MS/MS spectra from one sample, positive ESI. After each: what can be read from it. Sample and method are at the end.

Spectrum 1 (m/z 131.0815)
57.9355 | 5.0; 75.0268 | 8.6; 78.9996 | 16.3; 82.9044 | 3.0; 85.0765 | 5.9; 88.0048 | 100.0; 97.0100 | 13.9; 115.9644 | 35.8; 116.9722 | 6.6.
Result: Best ion formula, uncertain: C5H11N2O2+. The call may need more than this one scan. Some main peaks are unassigned, so the spectrum may be mixed. RT = 23.2 min

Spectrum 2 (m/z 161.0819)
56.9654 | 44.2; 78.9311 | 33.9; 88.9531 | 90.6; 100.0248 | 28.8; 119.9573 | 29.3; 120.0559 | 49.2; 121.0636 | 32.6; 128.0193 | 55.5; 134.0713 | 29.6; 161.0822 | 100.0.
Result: Composition C8H9N4+; not identified further. A better scan would help confirm this. Some main peaks are unassigned, so the spectrum may be mixed. RT = 23.3 min

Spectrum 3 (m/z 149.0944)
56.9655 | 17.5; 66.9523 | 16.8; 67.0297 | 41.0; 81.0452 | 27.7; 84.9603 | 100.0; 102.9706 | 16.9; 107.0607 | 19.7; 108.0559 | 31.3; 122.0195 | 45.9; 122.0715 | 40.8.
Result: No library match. Formula: undetermined. Fragments with one fitting formula: 122.0715 C6H8N3+, 108.0559 C5H6N3+, 107.0607 C6H7N2+, 81.0452 C4H5N2+. RT = 23.3 min

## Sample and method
Sample origin: Arabidopsis thaliana
Instrument: Q Exactive
Method: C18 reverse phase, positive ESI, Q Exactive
Time: 3 h after wounding
Material: leaves
Treatment: wounding
Genotype: sulfotransferase 2a mutant
Setting: ambient light
Extract: methanol-water (1:1)
Data set: Athaliana WT mutant 0-6h positive mode
